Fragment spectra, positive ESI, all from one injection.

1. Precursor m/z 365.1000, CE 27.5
55.0550 <7> = C4H7+
56.9657 <8>
57.0706 <18> = C4H9+
59.0499 <27> = C3H7O+
67.0550 <12> = C5H7+
69.0704 <10> = C5H9+
71.0863 <10> = C5H11+
79.0546 <8> = C6H7+
81.0705 <19> = C6H9+
91.0547 <39> = C7H7+
93.0703 <12> = C7H9+
95.0861 <19> = C7H11+
105.0704 <22> = C8H9+
107.0861 <15> = C8H11+
109.0650 <11> = C7H9O+
109.1015 <15> = C8H13+
115.1118 <7>
119.0858 <11> = C9H11+
131.0855 <9> = C10H11+
145.1018 <8> = C11H13+
151.0759 <11> = C9H11O2+
179.0709 <8> = C10H11O3+
191.0702 <12> = C11H11O3+
225.0914 <15> = C15H13O2+
227.1068 <10> = C15H15O2+
263.2010 <8>
269.0825 <12>
321.1112 <12>
331.0951 <8>
333.0736 <10> = C18H14NaO5+
335.0915 <32>
347.1277 <14>
347.2592 <13>
349.1083 <19>
350.1163 <10>
365.0998 <999> = C19H18NaO6+ (precursor)
Best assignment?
Best ion formula, uncertain: C19H18NaO6+.

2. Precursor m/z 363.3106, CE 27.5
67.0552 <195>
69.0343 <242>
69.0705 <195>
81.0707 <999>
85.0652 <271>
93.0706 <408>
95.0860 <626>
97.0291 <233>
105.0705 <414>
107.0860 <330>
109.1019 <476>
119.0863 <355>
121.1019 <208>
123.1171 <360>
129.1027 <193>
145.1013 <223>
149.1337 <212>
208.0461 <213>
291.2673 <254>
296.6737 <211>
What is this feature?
By mass alone: 145.1013 C11H13+, 129.1027 C6H13N2O+, 123.1171 C9H15+, 107.0860 C8H11+, 105.0705 C8H9+, 95.0860 C7H11+, 85.0652 C5H9O+.

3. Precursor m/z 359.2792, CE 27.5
55.0551 <248> = C4H7+
57.0708 <129> = C4H9+
67.0551 <412> = C5H7+
69.0342 <85> = C4H5O+
69.0708 <682> = C5H9+
79.0550 <283> = C6H7+
81.0706 <913> = C6H9+
85.0655 <999> = C5H9O+
91.0548 <265> = C7H7+
93.0705 <487> = C7H9+
95.0500 <103> = C6H7O+
95.0861 <475> = C7H11+
97.0652 <122> = C6H9O+
99.0810 <318> = C6H11O+
105.0704 <457> = C8H9+
107.0861 <386> = C8H11+
109.1016 <377> = C8H13+
111.1173 <133> = C8H15+
117.0702 <97> = C9H9+
119.0858 <322> = C9H11+
121.1015 <383> = C9H13+
123.1174 <123> = C9H15+
125.0968 <102> = C8H13O+
131.0858 <119> = C10H11+
133.1014 <556> = C10H13+
135.1169 <255> = C10H15+
139.1118 <92> = C9H15O+
145.1012 <110> = C11H13+
147.1169 <173> = C11H15+
149.1327 <181> = C11H17+
159.1171 <180> = C12H15+
189.1647 <97> = C14H21+
195.1383 <224> = C12H19O2+
211.1695 <152> = C13H23O2+
287.2386 <98>
305.2472 <100> = C20H33O2+
Best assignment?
Ion C20H39O5+, likely [M+H]+ of C20H38O5; structure open. Likely class: Prenol lipids.

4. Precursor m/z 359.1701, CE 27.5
57.0343 <25>
61.0293 <29>
69.0344 <78> = C4H5O+
79.0548 <20>
81.0342 <41> = C5H5O+
81.0707 <20>
85.0291 <292> = C4H5O2+
91.0547 <48> = C7H7+
93.0706 <86> = C7H9+
95.0496 <28>
97.0291 <75> = C5H5O2+
105.0704 <88> = C8H9+
107.0861 <245> = C8H11+
109.0288 <33>
109.1018 <27>
119.0860 <25>
121.0649 <28>
127.0390 <42> = C6H7O3+
133.1015 <250> = C10H13+
135.1171 <213> = C10H15+
137.0961 <24>
145.0499 <31>
161.0963 <130> = C11H13O+
179.1069 <376> = C11H15O2+
197.1175 <999> = C11H17O3+
359.1674 <39> = C17H27O8+ (precursor)
What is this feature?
Tentatively CC1(C)CC(OC2OC(CO)C(O)C(O)C2O)CC2(C)OC(=O)C=C12 or a related isomer (C17H26O8, [M+H]+). Likely class: Organooxygen compounds.
Structure candidates for C17H26O8 [M+H]+, most likely first: CC1(C)CC(OC2OC(CO)C(O)C(O)C2O)CC2(C)OC(=O)C=C12: 0.61; something else: 0.39

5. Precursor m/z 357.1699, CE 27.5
67.0550 <50> = C5H7+
79.0549 <58> = C6H7+
81.0342 <48> = C5H5O+
81.0707 <93> = C6H9+
91.0548 <652> = C7H7+
95.0860 <73> = C7H11+
97.0652 <52> = C6H9O+
105.0705 <117> = C8H9+
119.0859 <44> = C9H11+
135.0444 <44> = C8H7O2+
151.0391 <92> = C8H7O3+
166.0781 <46>
177.0546 <50> = C10H9O3+
179.0853 <44> = C14H11+
181.1016 <52> = C14H13+
189.0553 <76> = C11H9O3+
207.0654 <44> = C11H11O4+
209.0963 <53> = C15H13O+
226.0628 <76>
237.0913 <70> = C16H13O2+
241.0863 <56> = C15H13O3+
254.0580 <77>
267.1019 <999> = C17H15O3+
268.0731 <104> = C16H12O4+•
269.0805 <114> = C16H13O4+
271.0606 <45> = C15H11O5+
282.0524 <50>
285.1052 <63>
296.0682 <64>
297.0760 <137>
314.0778 <90>
321.1476 <88>
325.0713 <158>
329.1024 <460>
339.1596 <785> = C21H23O4+
357.1693 <51> = C21H25O5+ (precursor)
Identity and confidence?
Ion C21H25O5+, likely [M+H]+ of C21H24O5; structure open. Likely class: Stilbenes.

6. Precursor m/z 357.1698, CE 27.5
67.0550 <29>
79.0548 <29>
81.0342 <24>
91.0549 <688> = C7H7+
103.0548 <23>
105.0704 <81> = C8H9+
119.0858 <23>
131.0494 <24>
151.0393 <30>
159.0442 <27>
165.0701 <25>
166.0777 <42>
178.0776 <23>
179.0859 <32>
181.1012 <46> = C14H13+
189.0549 <95> = C11H9O3+
191.0858 <37>
194.0719 <32>
209.0961 <46> = C15H13O+
225.0902 <25>
226.0624 <45>
237.0908 <80> = C16H13O2+
239.1066 <50> = C16H15O2+
241.0854 <41> = C15H13O3+
251.1066 <23>
254.0570 <46>
267.1020 <999> = C17H15O3+
269.0818 <108> = C16H13O4+
282.0530 <22>
285.1062 <46>
295.1327 <33>
297.0765 <81>
313.1072 <30>
321.1491 <91> = C21H21O3+
325.0711 <56>
339.1595 <733> = C21H23O4+
What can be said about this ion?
Ion C21H25O5+, likely [M+H]+ of C21H24O5; structure open. Likely class: Stilbenes.

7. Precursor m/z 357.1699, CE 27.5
79.0550 <22>
81.0705 <32>
91.0549 <651> = C7H7+
95.0862 <25>
105.0705 <86> = C8H9+
107.0861 <25>
109.1023 <21>
131.0495 <25>
143.0855 <26>
151.0390 <54> = C8H7O3+
159.0440 <23>
165.0708 <27>
166.0781 <48>
179.0858 <39>
181.1013 <44> = C14H13+
183.0813 <23>
189.0550 <81> = C11H9O3+
191.0848 <37>
191.8650 <24>
193.0653 <20>
194.0730 <29>
201.0551 <34>
209.0956 <41> = C15H13O+
219.0805 <33>
237.0912 <90> = C16H13O2+
239.1060 <28>
243.1027 <35>
249.0926 <32>
251.1069 <22>
267.1019 <999> = C17H15O3+
268.1038 <30>
279.1028 <26>
285.1129 <44> = C17H17O4+
313.1071 <100> = C18H17O5+
321.1480 <134> = C21H21O3+
339.1596 <688> = C21H23O4+
Best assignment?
Ion C21H25O5+, likely [M+H]+ of C21H24O5; structure open. Likely class: Stilbenes.

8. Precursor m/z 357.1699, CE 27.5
91.0549 <597> = C7H7+
95.0502 <35>
105.0704 <87> = C8H9+
112.0375 <30>
140.0097 <31>
151.0394 <115> = C8H7O3+
151.0755 <61> = C9H11O2+
166.0776 <60>
177.1582 <27>
179.0861 <52> = C14H11+
181.1010 <57> = C14H13+
189.0546 <79> = C11H9O3+
191.0863 <66> = C15H11+
201.0537 <33>
209.0955 <47> = C15H13O+
211.1123 <33>
219.0805 <31>
237.0916 <47> = C16H13O2+
239.1080 <45> = C16H15O2+
243.1015 <34>
249.0909 <44>
253.0851 <29>
267.1018 <999> = C17H15O3+
268.1050 <39>
269.0836 <32>
285.1104 <45>
297.0755 <51>
298.0844 <30>
313.1080 <370> = C18H17O5+
321.1492 <113> = C21H21O3+
339.1595 <734> = C21H23O4+
350.7790 <34>
Identity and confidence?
Ion C21H25O5+, likely [M+H]+ of C21H24O5; structure open. Likely class: Stilbenes.

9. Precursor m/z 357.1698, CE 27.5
65.0391 <25>
67.0551 <43> = C5H7+
79.0550 <24>
81.0708 <33>
91.0548 <728> = C7H7+
95.0498 <33>
105.0337 <25>
105.0704 <67> = C8H9+
109.1016 <37>
121.0651 <28>
131.0491 <39>
133.1015 <102> = C10H13+
151.0391 <52> = C8H7O3+
161.0602 <37>
165.0707 <41> = C13H9+
166.0780 <44>
177.0549 <125> = C10H9O3+
178.0775 <33>
179.0851 <42> = C14H11+
181.1014 <70> = C14H13+
189.0543 <81> = C11H9O3+
191.0861 <56> = C15H11+
194.0732 <41>
205.0497 <134> = C11H9O4+
209.0964 <53> = C15H13O+
219.0641 <29>
237.0913 <96> = C16H13O2+
239.1074 <34>
249.0918 <32>
267.1018 <999> = C17H15O3+
297.0753 <46>
313.1069 <159> = C18H17O5+
321.1486 <109> = C21H21O3+
329.1035 <27>
339.1594 <613> = C21H23O4+
357.1690 <57> = C21H25O5+ (precursor)
What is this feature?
Ion C21H25O5+, likely [M+H]+ of C21H24O5; structure open. Likely class: Stilbenes.

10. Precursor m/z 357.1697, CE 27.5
91.0549 <602> = C7H7+
103.0547 <20>
105.0704 <78> = C8H9+
131.0494 <23>
135.0442 <122> = C8H7O2+
159.0443 <21>
166.0783 <30>
179.0855 <45> = C14H11+
181.1017 <51> = C14H13+
189.0544 <79> = C11H9O3+
191.0862 <37>
194.0726 <29>
209.0967 <49> = C15H13O+
219.0809 <21>
237.0917 <74> = C16H13O2+
239.1067 <32>
243.1024 <25>
267.1020 <999> = C17H15O3+
268.1055 <24>
285.1133 <26>
295.1329 <22>
311.0919 <44>
321.1484 <99> = C21H21O3+
339.1595 <658> = C21H23O4+
Annotation?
Ion C21H25O5+, likely [M+H]+ of C21H24O5; structure open. Likely class: Stilbenes.

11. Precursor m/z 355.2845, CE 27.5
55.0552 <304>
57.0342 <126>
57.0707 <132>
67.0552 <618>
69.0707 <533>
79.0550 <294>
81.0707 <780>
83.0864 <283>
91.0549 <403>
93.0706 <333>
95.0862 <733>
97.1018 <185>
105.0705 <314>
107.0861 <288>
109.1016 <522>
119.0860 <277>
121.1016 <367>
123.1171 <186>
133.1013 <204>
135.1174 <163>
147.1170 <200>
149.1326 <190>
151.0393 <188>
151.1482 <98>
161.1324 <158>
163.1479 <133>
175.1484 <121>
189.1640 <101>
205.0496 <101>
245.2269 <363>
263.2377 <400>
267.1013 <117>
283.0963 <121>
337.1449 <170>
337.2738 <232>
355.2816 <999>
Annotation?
Precursor loses H2O to 337.2738. By mass alone: 163.1479 C12H19+, 151.1482 C11H19+, 149.1326 C11H17+, 147.1170 C11H15+, 135.1174 C10H15+, 133.1013 C10H13+, 123.1171 C9H15+, 121.1016 C9H13+, 119.0860 C9H11+, 109.1016 C8H13+, 107.0861 C8H11+, 97.1018 C7H13+.

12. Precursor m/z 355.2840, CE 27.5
55.0552 <423> = C4H7+
57.0708 <165> = C4H9+
67.0551 <722> = C5H7+
69.0707 <468> = C5H9+
79.0549 <313> = C6H7+
81.0707 <999> = C6H9+
83.0862 <260> = C6H11+
91.0548 <515> = C7H7+
93.0705 <528> = C7H9+
95.0861 <780> = C7H11+
97.1017 <232> = C7H13+
105.0705 <416> = C8H9+
107.0860 <333> = C8H11+
109.1017 <551> = C8H13+
119.0859 <378> = C9H11+
121.1015 <380> = C9H13+
123.1172 <293> = C9H15+
131.0858 <161> = C10H11+
133.1014 <295> = C10H13+
135.1168 <215> = C10H15+
147.1168 <195> = C11H15+
149.1329 <179> = C11H17+
151.0390 <152>
159.1169 <126> = C12H15+
161.1324 <178> = C12H17+
163.1483 <178> = C12H19+
177.0548 <137>
203.0703 <212>
205.0497 <275>
245.2268 <317> = C18H29+
263.2377 <344> = C18H31O+
267.1016 <271>
283.0964 <287>
309.1490 <270>
337.1437 <301>
337.2749 <214> = C21H37O3+
Annotation?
Ion C21H39O4+, likely [M+H]+ of C21H38O4; structure open.

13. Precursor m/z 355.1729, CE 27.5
55.0550 <16> = C4H7+
67.0551 <12> = C5H7+
69.0344 <12> = C4H5O+
69.0708 <10> = C5H9+
81.0705 <18> = C6H9+
83.0499 <12> = C5H7O+
85.0290 <27> = C4H5O2+
87.0083 <13> = C3H3O3+
91.0549 <17> = C7H7+
93.0704 <25> = C7H9+
95.0861 <16> = C7H11+
100.1128 <17>
105.0704 <12> = C8H9+
107.0495 <11> = C7H7O+
107.0861 <14> = C8H11+
109.0655 <10> = C7H9O+
109.1015 <11> = C8H13+
111.0443 <21> = C6H7O2+
111.0809 <15> = C7H11O+
119.0863 <14> = C9H11+
127.0396 <16> = C6H7O3+
128.0715 <10>
137.0597 <21> = C8H9O2+
147.0439 <10> = C9H7O2+
149.0970 <10> = C10H13O+
161.0717 <13>
163.0392 <12> = C9H7O3+
182.1543 <19>
193.0495 <11> = C10H9O4+
201.0373 <97> = C6H10NaO6+
201.0549 <49>
203.0530 <33> = C6H12NaO6+
210.1489 <38>
283.0613 <18>
337.2127 <14>
355.1732 <999> = C16H28NaO7+ (precursor)
Which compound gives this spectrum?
Best ion formula, uncertain: C16H28NaO7+. This spectrum alone may not be enough to confirm it.

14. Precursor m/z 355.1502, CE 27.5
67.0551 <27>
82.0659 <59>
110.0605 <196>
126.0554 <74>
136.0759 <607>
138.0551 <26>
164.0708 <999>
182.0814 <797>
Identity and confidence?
Formula candidates: C16H23N2O7+ 0.66. The first would be C16H22N2O7 as [M+H]+. Under C16H23N2O7+: assigned ions: 182.0814 C9H12NO3+, 164.0708 C9H10NO2+, 136.0759 C8H10NO+, 126.0554 C6H8NO2+, 110.0605 C6H8NO+, 82.0659 C5H8N+.

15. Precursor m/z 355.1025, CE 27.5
161.0237 <29>
177.0546 <21>
178.0262 <98>
193.0497 <999> = C10H9O4+
205.0497 <26>
235.0601 <35>
355.1045 <26> = C16H19O9+ (precursor)
What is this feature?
Tentatively Scopolin, COc1cc2ccc(=O)oc2cc1OC1OC(CO)C(O)C(O)C1O or a related isomer (C16H18O9, [M+H]+). Likely class: Coumarins and derivatives.
Structure candidates for C16H18O9 [M+H]+, most likely first: Scopolin, COc1cc2ccc(=O)oc2cc1OC1OC(CO)C(O)C(O)C1O: 0.63; Magnolioside, COc1cc2oc(=O)ccc2cc1OC1OC(CO)C(O)C(O)C1O: 0.05; something else: 0.32

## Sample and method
Organism listed for the study: Amorpha fruticosa
Instrument: Q Exactive
Study: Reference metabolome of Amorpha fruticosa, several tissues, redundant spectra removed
